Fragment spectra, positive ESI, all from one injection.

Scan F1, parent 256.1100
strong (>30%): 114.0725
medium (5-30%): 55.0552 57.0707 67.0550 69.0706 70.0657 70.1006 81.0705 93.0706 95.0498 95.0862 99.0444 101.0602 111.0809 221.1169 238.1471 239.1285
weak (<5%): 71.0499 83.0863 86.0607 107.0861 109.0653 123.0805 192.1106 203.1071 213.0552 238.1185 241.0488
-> Fragments with one fitting formula: 95.0862 C7H11+, 95.0498 C6H7O+, 93.0706 C7H9+, 81.0705 C6H9+, 70.0657 C4H8N+, 69.0706 C5H9+, 67.0550 C5H7+, 57.0707 C4H9+, 55.0552 C4H7+. Elutes at 211 s.

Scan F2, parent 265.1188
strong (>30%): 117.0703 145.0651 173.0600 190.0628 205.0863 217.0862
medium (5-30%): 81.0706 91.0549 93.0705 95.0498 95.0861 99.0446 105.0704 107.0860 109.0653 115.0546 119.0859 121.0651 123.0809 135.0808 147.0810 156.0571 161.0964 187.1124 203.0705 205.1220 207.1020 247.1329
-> Tentative composition C13H17N2O4+. Elutes at 208 s.
Peak assignments: m/z 81.0706 C6H9+ (loss of C7H8N2O4) | m/z 91.0549 C7H7+ (loss of C6H10N2O4) | m/z 93.0705 C7H9+ (loss of C6H8N2O4) | m/z 95.0498 C6H7O+ (loss of C7H10N2O3) | m/z 95.0861 C7H11+ (loss of C6H6N2O4) | m/z 99.0446 C5H7O2+ (loss of C8H10N2O2) | m/z 105.0704 C8H9+ (loss of C5H8N2O4) | m/z 107.0860 C8H11+ (loss of C5H6N2O4) | m/z 109.0653 C7H9O+ (loss of C6H8N2O3) | m/z 115.0546 C9H7+ (loss of C4H10N2O4) | m/z 117.0703 C9H9+ (loss of C4H8N2O4) | m/z 119.0859 C9H11+ (loss of C4H6N2O4) | m/z 121.0651 C8H9O+ (loss of C5H8N2O3) | m/z 123.0809 C8H11O+ (loss of C5H6N2O3) | m/z 135.0808 C9H11O+ (loss of C4H6N2O3) | m/z 145.0651 C10H9O+ (loss of C3H8N2O3) | m/z 147.0810 C10H11O+ (loss of C3H6N2O3) | m/z 156.0571 C11H8O+• | m/z 161.0964 C11H13O+ (loss of C2H4N2O3) | m/z 173.0600 C11H9O2+ (loss of C2H8N2O2) | m/z 190.0628 C11H10O3+• | m/z 203.0705 C12H11O3+ (loss of CH6N2O) | m/z 205.0863 C12H13O3+ (loss of CH4N2O) | m/z 207.1020 C12H15O3+ (loss of CH2N2O)

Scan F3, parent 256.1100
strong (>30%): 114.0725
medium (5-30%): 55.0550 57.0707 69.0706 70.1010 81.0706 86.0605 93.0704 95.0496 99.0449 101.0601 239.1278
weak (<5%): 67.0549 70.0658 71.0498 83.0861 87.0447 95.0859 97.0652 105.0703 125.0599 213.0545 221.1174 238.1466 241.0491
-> Fragments with one fitting formula: 99.0449 C5H7O2+, 93.0704 C7H9+, 86.0605 C4H8NO+, 81.0706 C6H9+, 69.0706 C5H9+, 57.0707 C4H9+, 55.0550 C4H7+. Elutes at 209 s.

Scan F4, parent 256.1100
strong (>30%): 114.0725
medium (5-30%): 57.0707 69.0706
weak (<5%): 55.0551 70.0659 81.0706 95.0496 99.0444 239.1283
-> Fragments with one fitting formula: 69.0706 C5H9+, 57.0707 C4H9+. Elutes at 210 s.

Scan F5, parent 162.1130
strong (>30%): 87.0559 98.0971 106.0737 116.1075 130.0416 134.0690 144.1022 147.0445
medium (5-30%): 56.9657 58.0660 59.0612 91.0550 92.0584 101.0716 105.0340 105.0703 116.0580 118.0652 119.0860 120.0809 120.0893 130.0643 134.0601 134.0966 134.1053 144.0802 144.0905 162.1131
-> Ion formula C7H16NO3+; adduct and structure open. Much of the strong signal is not assigned to this ion. Elutes at 208 s.

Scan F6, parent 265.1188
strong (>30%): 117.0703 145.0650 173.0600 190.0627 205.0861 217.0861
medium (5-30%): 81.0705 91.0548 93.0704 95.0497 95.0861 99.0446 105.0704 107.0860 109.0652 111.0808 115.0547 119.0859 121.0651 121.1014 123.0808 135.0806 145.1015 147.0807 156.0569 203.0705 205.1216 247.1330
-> Tentative composition C13H17N2O4+. Elutes at 211 s.
Peak assignments: m/z 81.0705 C6H9+ (loss of C7H8N2O4) | m/z 91.0548 C7H7+ (loss of C6H10N2O4) | m/z 93.0704 C7H9+ (loss of C6H8N2O4) | m/z 95.0497 C6H7O+ (loss of C7H10N2O3) | m/z 95.0861 C7H11+ (loss of C6H6N2O4) | m/z 99.0446 C5H7O2+ (loss of C8H10N2O2) | m/z 105.0704 C8H9+ (loss of C5H8N2O4) | m/z 107.0860 C8H11+ (loss of C5H6N2O4) | m/z 109.0652 C7H9O+ (loss of C6H8N2O3) | m/z 111.0808 C7H11O+ (loss of C6H6N2O3) | m/z 115.0547 C9H7+ (loss of C4H10N2O4) | m/z 117.0703 C9H9+ (loss of C4H8N2O4) | m/z 119.0859 C9H11+ (loss of C4H6N2O4) | m/z 121.0651 C8H9O+ (loss of C5H8N2O3) | m/z 121.1014 C9H13+ (loss of C4H4N2O4) | m/z 123.0808 C8H11O+ (loss of C5H6N2O3) | m/z 135.0806 C9H11O+ (loss of C4H6N2O3) | m/z 145.0650 C10H9O+ (loss of C3H8N2O3) | m/z 145.1015 C11H13+ (loss of C2H4N2O4) | m/z 147.0807 C10H11O+ (loss of C3H6N2O3) | m/z 156.0569 C11H8O+• | m/z 173.0600 C11H9O2+ (loss of C2H8N2O2) | m/z 190.0627 C11H10O3+• | m/z 203.0705 C12H11O3+ (loss of CH6N2O) | m/z 205.0861 C12H13O3+ (loss of CH4N2O)

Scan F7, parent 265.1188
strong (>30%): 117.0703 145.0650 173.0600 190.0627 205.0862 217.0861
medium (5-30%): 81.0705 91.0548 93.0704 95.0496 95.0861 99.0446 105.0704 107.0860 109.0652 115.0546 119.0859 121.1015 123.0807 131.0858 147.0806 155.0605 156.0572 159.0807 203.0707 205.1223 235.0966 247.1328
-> C13H17N2O4+; most likely C13H16N2O4 as [M+H]+. No structure assigned. Elutes at 209 s.
Peak assignments: m/z 81.0705 C6H9+ (loss of C7H8N2O4) | m/z 91.0548 C7H7+ (loss of C6H10N2O4) | m/z 93.0704 C7H9+ (loss of C6H8N2O4) | m/z 95.0496 C6H7O+ (loss of C7H10N2O3) | m/z 95.0861 C7H11+ (loss of C6H6N2O4) | m/z 99.0446 C5H7O2+ (loss of C8H10N2O2) | m/z 105.0704 C8H9+ (loss of C5H8N2O4) | m/z 107.0860 C8H11+ (loss of C5H6N2O4) | m/z 109.0652 C7H9O+ (loss of C6H8N2O3) | m/z 115.0546 C9H7+ (loss of C4H10N2O4) | m/z 117.0703 C9H9+ (loss of C4H8N2O4) | m/z 119.0859 C9H11+ (loss of C4H6N2O4) | m/z 121.1015 C9H13+ (loss of C4H4N2O4) | m/z 123.0807 C8H11O+ (loss of C5H6N2O3) | m/z 131.0858 C10H11+ (loss of C3H6N2O4) | m/z 145.0650 C10H9O+ (loss of C3H8N2O3) | m/z 147.0806 C10H11O+ (loss of C3H6N2O3) | m/z 155.0605 C10H7N2+ (loss of C3H10O4) | m/z 156.0572 C11H8O+• | m/z 159.0807 C11H11O+ (loss of C2H6N2O3) | m/z 173.0600 C11H9O2+ (loss of C2H8N2O2) | m/z 190.0627 C11H10O3+• | m/z 203.0707 C12H11O3+ (loss of CH6N2O) | m/z 205.0862 C12H13O3+ (loss of CH4N2O)

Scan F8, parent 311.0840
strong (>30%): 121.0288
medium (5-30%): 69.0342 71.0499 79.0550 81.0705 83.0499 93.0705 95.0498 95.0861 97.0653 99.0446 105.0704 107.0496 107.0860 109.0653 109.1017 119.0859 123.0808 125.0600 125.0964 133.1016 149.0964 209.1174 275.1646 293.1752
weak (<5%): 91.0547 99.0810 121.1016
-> Formula candidates: C18H16O3P+ (score 0.50, explains 92%); C19H16ClO2+ (score 0.46, explains 92%). Fragments with one fitting formula: 119.0859 C9H11+, 109.1017 C8H13+, 107.0860 C8H11+, 105.0704 C8H9+, 99.0446 C5H7O2+, 95.0861 C7H11+, 95.0498 C6H7O+, 93.0705 C7H9+, 83.0499 C5H7O+, 81.0705 C6H9+, 79.0550 C6H7+, 71.0499 C4H7O+, 69.0342 C4H5O+. Elutes at 208 s.

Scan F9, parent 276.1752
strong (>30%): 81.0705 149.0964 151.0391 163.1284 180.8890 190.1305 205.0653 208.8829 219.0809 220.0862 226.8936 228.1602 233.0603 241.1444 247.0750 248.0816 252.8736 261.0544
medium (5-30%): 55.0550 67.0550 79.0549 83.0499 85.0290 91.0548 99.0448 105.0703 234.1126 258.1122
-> Fragments with one fitting formula: 105.0703 C8H9+, 99.0448 C5H7O2+, 91.0548 C7H7+, 85.0290 C4H5O2+, 83.0499 C5H7O+, 81.0705 C6H9+, 79.0549 C6H7+, 67.0550 C5H7+, 55.0550 C4H7+. Elutes at 209 s.

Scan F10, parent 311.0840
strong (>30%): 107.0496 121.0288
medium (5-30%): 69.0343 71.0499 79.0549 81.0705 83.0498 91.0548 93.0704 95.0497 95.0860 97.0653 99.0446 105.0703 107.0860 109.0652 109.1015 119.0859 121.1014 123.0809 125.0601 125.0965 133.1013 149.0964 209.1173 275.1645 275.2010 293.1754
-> Formula candidates: C18H16O3P+ (score 0.48, explains 86%); C19H16ClO2+ (score 0.45, explains 86%). Fragments with one fitting formula: 119.0859 C9H11+, 109.1015 C8H13+, 107.0860 C8H11+, 105.0703 C8H9+, 95.0860 C7H11+, 93.0704 C7H9+, 91.0548 C7H7+, 83.0498 C5H7O+, 81.0705 C6H9+, 79.0549 C6H7+, 71.0499 C4H7O+, 69.0343 C4H5O+. Elutes at 209 s.

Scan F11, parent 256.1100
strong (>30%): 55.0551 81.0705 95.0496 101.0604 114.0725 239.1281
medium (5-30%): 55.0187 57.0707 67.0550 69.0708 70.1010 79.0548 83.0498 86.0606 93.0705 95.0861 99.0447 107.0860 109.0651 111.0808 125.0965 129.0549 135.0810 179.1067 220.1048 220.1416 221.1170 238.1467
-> Fragments with one fitting formula: 107.0860 C8H11+, 101.0604 C5H9O2+, 99.0447 C5H7O2+, 95.0861 C7H11+, 93.0705 C7H9+, 86.0606 C4H8NO+, 83.0498 C5H7O+, 81.0705 C6H9+, 79.0548 C6H7+, 69.0708 C5H9+, 67.0550 C5H7+, 57.0707 C4H9+, 55.0551 C4H7+, 55.0187 C3H3O+. Elutes at 208 s.

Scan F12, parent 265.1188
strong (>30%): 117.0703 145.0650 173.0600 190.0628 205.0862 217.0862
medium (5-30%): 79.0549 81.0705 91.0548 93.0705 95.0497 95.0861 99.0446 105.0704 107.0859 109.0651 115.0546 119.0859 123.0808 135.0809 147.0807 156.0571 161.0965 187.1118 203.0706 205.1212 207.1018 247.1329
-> Tentative composition C13H17N2O4+. Elutes at 207 s.
Peak assignments: m/z 79.0549 C6H7+ (loss of C7H10N2O4) | m/z 81.0705 C6H9+ (loss of C7H8N2O4) | m/z 91.0548 C7H7+ (loss of C6H10N2O4) | m/z 93.0705 C7H9+ (loss of C6H8N2O4) | m/z 95.0497 C6H7O+ (loss of C7H10N2O3) | m/z 95.0861 C7H11+ (loss of C6H6N2O4) | m/z 99.0446 C5H7O2+ (loss of C8H10N2O2) | m/z 105.0704 C8H9+ (loss of C5H8N2O4) | m/z 107.0859 C8H11+ (loss of C5H6N2O4) | m/z 109.0651 C7H9O+ (loss of C6H8N2O3) | m/z 115.0546 C9H7+ (loss of C4H10N2O4) | m/z 117.0703 C9H9+ (loss of C4H8N2O4) | m/z 119.0859 C9H11+ (loss of C4H6N2O4) | m/z 123.0808 C8H11O+ (loss of C5H6N2O3) | m/z 135.0809 C9H11O+ (loss of C4H6N2O3) | m/z 145.0650 C10H9O+ (loss of C3H8N2O3) | m/z 147.0807 C10H11O+ (loss of C3H6N2O3) | m/z 156.0571 C11H8O+• | m/z 161.0965 C11H13O+ (loss of C2H4N2O3) | m/z 173.0600 C11H9O2+ (loss of C2H8N2O2) | m/z 190.0628 C11H10O3+• | m/z 203.0706 C12H11O3+ (loss of CH6N2O) | m/z 205.0862 C12H13O3+ (loss of CH4N2O) | m/z 207.1018 C12H15O3+ (loss of CH2N2O)

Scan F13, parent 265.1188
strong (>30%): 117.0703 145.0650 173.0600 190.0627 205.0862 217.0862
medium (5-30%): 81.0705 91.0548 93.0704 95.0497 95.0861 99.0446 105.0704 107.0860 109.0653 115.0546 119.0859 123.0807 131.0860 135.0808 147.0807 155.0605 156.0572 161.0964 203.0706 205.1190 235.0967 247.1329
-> C13H17N2O4+; most likely C13H16N2O4 as [M+H]+. No structure assigned. Elutes at 209 s.
Peak assignments: m/z 81.0705 C6H9+ (loss of C7H8N2O4) | m/z 91.0548 C7H7+ (loss of C6H10N2O4) | m/z 93.0704 C7H9+ (loss of C6H8N2O4) | m/z 95.0497 C6H7O+ (loss of C7H10N2O3) | m/z 95.0861 C7H11+ (loss of C6H6N2O4) | m/z 99.0446 C5H7O2+ (loss of C8H10N2O2) | m/z 105.0704 C8H9+ (loss of C5H8N2O4) | m/z 107.0860 C8H11+ (loss of C5H6N2O4) | m/z 109.0653 C7H9O+ (loss of C6H8N2O3) | m/z 115.0546 C9H7+ (loss of C4H10N2O4) | m/z 117.0703 C9H9+ (loss of C4H8N2O4) | m/z 119.0859 C9H11+ (loss of C4H6N2O4) | m/z 123.0807 C8H11O+ (loss of C5H6N2O3) | m/z 131.0860 C10H11+ (loss of C3H6N2O4) | m/z 135.0808 C9H11O+ (loss of C4H6N2O3) | m/z 145.0650 C10H9O+ (loss of C3H8N2O3) | m/z 147.0807 C10H11O+ (loss of C3H6N2O3) | m/z 155.0605 C10H7N2+ (loss of C3H10O4) | m/z 156.0572 C11H8O+• | m/z 161.0964 C11H13O+ (loss of C2H4N2O3) | m/z 173.0600 C11H9O2+ (loss of C2H8N2O2) | m/z 190.0627 C11H10O3+• | m/z 203.0706 C12H11O3+ (loss of CH6N2O) | m/z 205.0862 C12H13O3+ (loss of CH4N2O)

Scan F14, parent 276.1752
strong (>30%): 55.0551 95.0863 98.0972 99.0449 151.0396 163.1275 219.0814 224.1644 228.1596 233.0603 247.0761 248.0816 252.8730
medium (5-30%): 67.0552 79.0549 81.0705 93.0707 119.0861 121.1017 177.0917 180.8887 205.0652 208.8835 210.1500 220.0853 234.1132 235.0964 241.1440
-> Tentative composition C20H22N+. This spectrum alone may not be enough to confirm it. Much of the strong signal is not assigned to this ion. Elutes at 209 s.

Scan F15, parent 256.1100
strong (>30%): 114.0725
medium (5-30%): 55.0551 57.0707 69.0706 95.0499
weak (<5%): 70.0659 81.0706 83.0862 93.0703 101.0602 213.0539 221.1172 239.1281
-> Tentative composition C13H19ClNO2+. This spectrum alone may not be enough to confirm it. Much of the strong signal is not assigned to this ion. Elutes at 210 s.

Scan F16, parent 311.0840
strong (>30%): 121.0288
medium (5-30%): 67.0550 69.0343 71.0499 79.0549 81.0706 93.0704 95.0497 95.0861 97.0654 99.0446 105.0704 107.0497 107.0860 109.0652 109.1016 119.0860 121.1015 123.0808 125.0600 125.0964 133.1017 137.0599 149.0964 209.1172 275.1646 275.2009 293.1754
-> Formula candidates: C18H16O3P+ (score 0.49, explains 88%); C19H16ClO2+ (score 0.46, explains 88%). Fragments with one fitting formula: 119.0860 C9H11+, 109.1016 C8H13+, 107.0860 C8H11+, 105.0704 C8H9+, 99.0446 C5H7O2+, 97.0654 C6H9O+, 95.0861 C7H11+, 95.0497 C6H7O+, 93.0704 C7H9+, 81.0706 C6H9+, 79.0549 C6H7+, 71.0499 C4H7O+, 69.0343 C4H5O+, 67.0550 C5H7+. Elutes at 208 s.

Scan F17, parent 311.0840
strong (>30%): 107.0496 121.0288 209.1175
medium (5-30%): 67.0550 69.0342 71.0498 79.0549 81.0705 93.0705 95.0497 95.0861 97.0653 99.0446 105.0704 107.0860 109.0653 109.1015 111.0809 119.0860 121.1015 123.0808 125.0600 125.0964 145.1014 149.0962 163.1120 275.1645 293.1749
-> Fragments with one fitting formula: 145.1014 C11H13+, 119.0860 C9H11+, 109.1015 C8H13+, 107.0860 C8H11+, 105.0704 C8H9+, 95.0861 C7H11+, 93.0705 C7H9+, 81.0705 C6H9+, 79.0549 C6H7+, 71.0498 C4H7O+, 69.0342 C4H5O+, 67.0550 C5H7+. Elutes at 210 s.

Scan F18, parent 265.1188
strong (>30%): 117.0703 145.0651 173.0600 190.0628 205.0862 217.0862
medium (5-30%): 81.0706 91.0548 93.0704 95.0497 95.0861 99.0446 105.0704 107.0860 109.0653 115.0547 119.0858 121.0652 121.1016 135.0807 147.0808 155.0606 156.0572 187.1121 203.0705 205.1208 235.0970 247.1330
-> Tentative composition C13H17N2O4+. Elutes at 210 s.
Peak assignments: m/z 81.0706 C6H9+ (loss of C7H8N2O4) | m/z 91.0548 C7H7+ (loss of C6H10N2O4) | m/z 93.0704 C7H9+ (loss of C6H8N2O4) | m/z 95.0497 C6H7O+ (loss of C7H10N2O3) | m/z 95.0861 C7H11+ (loss of C6H6N2O4) | m/z 99.0446 C5H7O2+ (loss of C8H10N2O2) | m/z 105.0704 C8H9+ (loss of C5H8N2O4) | m/z 107.0860 C8H11+ (loss of C5H6N2O4) | m/z 109.0653 C7H9O+ (loss of C6H8N2O3) | m/z 115.0547 C9H7+ (loss of C4H10N2O4) | m/z 117.0703 C9H9+ (loss of C4H8N2O4) | m/z 119.0858 C9H11+ (loss of C4H6N2O4) | m/z 121.0652 C8H9O+ (loss of C5H8N2O3) | m/z 121.1016 C9H13+ (loss of C4H4N2O4) | m/z 135.0807 C9H11O+ (loss of C4H6N2O3) | m/z 145.0651 C10H9O+ (loss of C3H8N2O3) | m/z 147.0808 C10H11O+ (loss of C3H6N2O3) | m/z 155.0606 C10H7N2+ (loss of C3H10O4) | m/z 156.0572 C11H8O+• | m/z 173.0600 C11H9O2+ (loss of C2H8N2O2) | m/z 190.0628 C11H10O3+• | m/z 203.0705 C12H11O3+ (loss of CH6N2O) | m/z 205.0862 C12H13O3+ (loss of CH4N2O)

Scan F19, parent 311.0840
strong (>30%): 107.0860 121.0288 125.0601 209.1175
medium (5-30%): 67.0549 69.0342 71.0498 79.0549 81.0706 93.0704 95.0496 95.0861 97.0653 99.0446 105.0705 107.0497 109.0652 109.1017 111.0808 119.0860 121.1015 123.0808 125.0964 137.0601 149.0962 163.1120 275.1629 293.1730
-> Fragments with one fitting formula: 119.0860 C9H11+, 109.1017 C8H13+, 107.0860 C8H11+, 105.0705 C8H9+, 99.0446 C5H7O2+, 95.0861 C7H11+, 93.0704 C7H9+, 81.0706 C6H9+, 79.0549 C6H7+, 71.0498 C4H7O+, 69.0342 C4H5O+, 67.0549 C5H7+. Elutes at 210 s.

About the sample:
Source given for the study: chemicals
MS platform: Q Exactive Plus
Setting: Bench surface
Time: 10080 min
Material: phenylacetyl L-glutamine
Dose: 50 uM
Data set: Swabbing Project Massive Documents data
